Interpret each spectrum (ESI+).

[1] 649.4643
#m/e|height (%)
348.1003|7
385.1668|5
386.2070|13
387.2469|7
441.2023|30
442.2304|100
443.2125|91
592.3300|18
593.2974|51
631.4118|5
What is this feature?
Ion formula probably C42H64O3P+. What was isolated is the M+2 isotope of that ion. tR 1474 s.

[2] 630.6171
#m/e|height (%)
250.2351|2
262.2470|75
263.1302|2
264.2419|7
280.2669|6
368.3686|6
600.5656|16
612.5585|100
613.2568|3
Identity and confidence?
Ion formula C42H80NO2+; adduct and structure open. A better scan would help confirm this. Some main peaks are unassigned, so the spectrum may be mixed. tR 1475 s.

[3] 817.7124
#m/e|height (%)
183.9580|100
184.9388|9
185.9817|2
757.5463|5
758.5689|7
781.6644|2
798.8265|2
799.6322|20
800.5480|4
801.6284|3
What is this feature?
Ion formula probably C47H98N2O6P+. A better scan would help confirm this. Some main peaks are unassigned, so the spectrum may be mixed. tR 1480 s.

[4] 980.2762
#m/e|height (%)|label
266.9373|9|
280.9355|70|
298.9488|11|C4H4NaO14+
324.9947|9|
340.8972|43|
354.9550|43|
415.0512|11|
428.9389|100|C8H6NaO19+
502.9283|89|
963.0776|8|
Annotation?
Ion C45H51NNaO22+, likely [M+Na]+ of C45H51NO22; structure open. A better scan would help confirm this. tR 1481 s.

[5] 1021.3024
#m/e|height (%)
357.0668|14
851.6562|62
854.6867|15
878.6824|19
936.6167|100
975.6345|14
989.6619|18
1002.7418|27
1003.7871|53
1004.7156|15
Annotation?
Ion formula probably C47H54N2NaO22+. Another ion of the same compound would help confirm this. tR 1482 s.

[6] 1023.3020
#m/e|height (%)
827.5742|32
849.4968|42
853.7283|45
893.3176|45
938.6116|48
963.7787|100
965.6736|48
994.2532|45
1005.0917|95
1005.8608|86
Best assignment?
Ion formula probably C45H55N2O25+. Another ion of the same compound would help confirm this. Some main peaks are unassigned, so the spectrum may be mixed. tR 1482 s.

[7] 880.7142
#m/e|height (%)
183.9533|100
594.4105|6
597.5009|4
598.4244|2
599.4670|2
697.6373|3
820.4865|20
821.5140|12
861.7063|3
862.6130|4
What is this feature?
Ion formula C52H99NO7P+; adduct and structure open. A better scan would help confirm this. Some main peaks are unassigned, so the spectrum may be mixed. tR 1489 s.

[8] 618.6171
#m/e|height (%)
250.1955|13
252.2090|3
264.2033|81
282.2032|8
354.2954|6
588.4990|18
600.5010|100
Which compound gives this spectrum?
Ion formula C41H80NO2+; adduct and structure open. A better scan would help confirm this. Some main peaks are unassigned, so the spectrum may be mixed. tR 1491 s.

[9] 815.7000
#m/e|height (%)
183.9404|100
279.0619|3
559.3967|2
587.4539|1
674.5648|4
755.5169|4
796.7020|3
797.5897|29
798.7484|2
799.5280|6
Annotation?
Ion formula probably C47H96N2O6P+. A better scan would help confirm this. Some main peaks are unassigned, so the spectrum may be mixed. tR 1493 s.

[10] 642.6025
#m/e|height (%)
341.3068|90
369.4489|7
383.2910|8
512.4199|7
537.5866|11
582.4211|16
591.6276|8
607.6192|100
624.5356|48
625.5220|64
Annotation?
Ion formula probably C39H80NO5+. tR 1503 s.

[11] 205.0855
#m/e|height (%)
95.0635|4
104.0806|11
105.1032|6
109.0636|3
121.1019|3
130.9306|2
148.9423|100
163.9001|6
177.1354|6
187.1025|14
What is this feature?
Ion formula probably C12H13O3+. A better scan would help confirm this. Some main peaks are unassigned, so the spectrum may be mixed. tR 1504 s.

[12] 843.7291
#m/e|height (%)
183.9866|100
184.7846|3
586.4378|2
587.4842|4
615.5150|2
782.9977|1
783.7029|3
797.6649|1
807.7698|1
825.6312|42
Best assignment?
Ion formula probably C49H100N2O6P+. A better scan would help confirm this. tR 1506 s.

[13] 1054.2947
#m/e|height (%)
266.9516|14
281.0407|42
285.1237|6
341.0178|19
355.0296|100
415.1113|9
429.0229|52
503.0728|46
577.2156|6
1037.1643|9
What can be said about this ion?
Likely siloxane background ion. A better scan would help confirm this. tR 1508 s.

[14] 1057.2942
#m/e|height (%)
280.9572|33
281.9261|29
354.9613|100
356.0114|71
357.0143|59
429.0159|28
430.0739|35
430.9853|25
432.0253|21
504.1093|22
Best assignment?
Likely siloxane background ion. A better scan would help confirm this. tR 1509 s.

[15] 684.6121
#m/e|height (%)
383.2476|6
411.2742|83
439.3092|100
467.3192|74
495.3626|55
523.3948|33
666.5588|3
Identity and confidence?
Ion formula probably C41H82NO6+. Some main peaks are unassigned, so the spectrum may be mixed. tR 1512 s.

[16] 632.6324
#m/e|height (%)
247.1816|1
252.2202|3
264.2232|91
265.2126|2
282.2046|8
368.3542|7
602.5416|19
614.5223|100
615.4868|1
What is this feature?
Ion formula C42H82NO2+; adduct and structure open. A better scan would help confirm this. Some main peaks are unassigned, so the spectrum may be mixed. tR 1513 s.

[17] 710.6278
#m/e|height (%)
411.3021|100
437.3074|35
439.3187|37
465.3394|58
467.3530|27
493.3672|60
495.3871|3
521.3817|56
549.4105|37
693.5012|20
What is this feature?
Ion formula C43H84NO6+; adduct and structure open. A better scan would help confirm this. Some main peaks are unassigned, so the spectrum may be mixed. tR 1513 s.

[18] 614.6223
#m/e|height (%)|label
247.2411|1|
264.2325|100|C17H30NO+
265.0392|3|
368.3600|8|
392.3362|2|
596.5168|1|
597.3604|3|
What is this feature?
A weak lead: Cer 42:1;O2, C42H83NO3, [M+H-2H2O]+. A better scan would help confirm this. tR 1520 s.

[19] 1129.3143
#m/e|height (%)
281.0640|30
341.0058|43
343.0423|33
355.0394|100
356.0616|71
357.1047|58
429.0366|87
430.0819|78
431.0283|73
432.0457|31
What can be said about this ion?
Likely siloxane background ion. A better scan would help confirm this. tR 1523 s.

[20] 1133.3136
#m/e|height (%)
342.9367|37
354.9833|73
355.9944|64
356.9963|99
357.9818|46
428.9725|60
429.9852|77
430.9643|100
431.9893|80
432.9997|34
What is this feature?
Likely siloxane background ion. A better scan would help confirm this. tR 1524 s.

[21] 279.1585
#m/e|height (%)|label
94.9166|1|
124.8986|1|
149.0233|100|C8H5O3+ (loss of C8H18O)
170.0033|1|
178.0016|1|
195.1378|1|
279.1588|4|C16H23O4+ precursor
What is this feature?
Ion C16H23O4+, likely [M+H]+ of C16H22O4; structure open. Class: Benzene and substituted derivatives. tR 1525 s.
Structure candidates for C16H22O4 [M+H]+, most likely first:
- Dibutyl phthalate, CCCCOC(=O)c1ccccc1C(=O)OCCCC, p=0.29
- Diisobutyl phthalate, CC(C)COC(=O)c1ccccc1C(=O)OCC(C)C, p=0.07
- Octyl hydrogen phthalate, CCCCCCCCOC(=O)c1ccccc1C(=O)O, p=0.06
- not listed, p=0.58

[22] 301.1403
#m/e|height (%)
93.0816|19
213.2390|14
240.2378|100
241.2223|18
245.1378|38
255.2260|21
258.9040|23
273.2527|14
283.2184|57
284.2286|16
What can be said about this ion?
Ion formula probably C16H22NaO4+. A better scan would help confirm this. tR 1528 s.

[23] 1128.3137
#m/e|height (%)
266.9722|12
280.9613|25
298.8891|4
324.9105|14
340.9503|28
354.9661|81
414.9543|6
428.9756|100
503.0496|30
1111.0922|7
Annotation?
Likely siloxane background ion. A better scan would help confirm this. tR 1531 s.

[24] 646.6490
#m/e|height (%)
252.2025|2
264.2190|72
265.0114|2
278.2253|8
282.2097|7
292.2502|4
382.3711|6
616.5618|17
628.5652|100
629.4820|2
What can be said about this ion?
Ion formula C43H84NO2+; adduct and structure open. A better scan would help confirm this. Some main peaks are unassigned, so the spectrum may be mixed. tR 1539 s.

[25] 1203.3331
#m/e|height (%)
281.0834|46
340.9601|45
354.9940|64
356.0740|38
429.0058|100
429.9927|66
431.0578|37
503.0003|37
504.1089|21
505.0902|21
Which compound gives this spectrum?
Likely siloxane background ion. A better scan would help confirm this. tR 1545 s.

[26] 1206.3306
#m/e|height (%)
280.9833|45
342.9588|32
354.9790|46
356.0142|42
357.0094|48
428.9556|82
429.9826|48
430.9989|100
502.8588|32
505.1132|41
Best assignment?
Likely siloxane background ion. A better scan would help confirm this. tR 1546 s.

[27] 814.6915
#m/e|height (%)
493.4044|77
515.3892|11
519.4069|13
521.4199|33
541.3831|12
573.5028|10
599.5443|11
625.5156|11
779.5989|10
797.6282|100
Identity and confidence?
Ion formula probably C51H92NO6+. Some main peaks are unassigned, so the spectrum may be mixed. tR 1551 s.

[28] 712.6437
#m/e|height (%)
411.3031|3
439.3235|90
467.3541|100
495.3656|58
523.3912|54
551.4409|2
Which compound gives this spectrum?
Ion formula C43H86NO6+; adduct and structure open. A better scan would help confirm this. Some main peaks are unassigned, so the spectrum may be mixed. tR 1552 s.

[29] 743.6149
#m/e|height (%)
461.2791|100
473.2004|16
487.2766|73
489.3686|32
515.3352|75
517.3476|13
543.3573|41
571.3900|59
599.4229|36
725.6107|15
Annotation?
Ion formula probably C45H84NaO6+. A better scan would help confirm this. Some main peaks are unassigned, so the spectrum may be mixed. tR 1556 s.

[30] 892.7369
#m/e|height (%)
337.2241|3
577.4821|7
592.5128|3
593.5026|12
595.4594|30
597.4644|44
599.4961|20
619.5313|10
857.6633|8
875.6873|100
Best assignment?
Ion formula probably C57H98NO6+. Some main peaks are unassigned, so the spectrum may be mixed. tR 1558 s.

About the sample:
Species: Homo sapiens
MS platform: LTQ Velos ETD
Material: blood plasma
Clinical group: undiagnosed disease network participant (proband or relative)
Method: LC-MS/MS lipidomics positive mode
Title: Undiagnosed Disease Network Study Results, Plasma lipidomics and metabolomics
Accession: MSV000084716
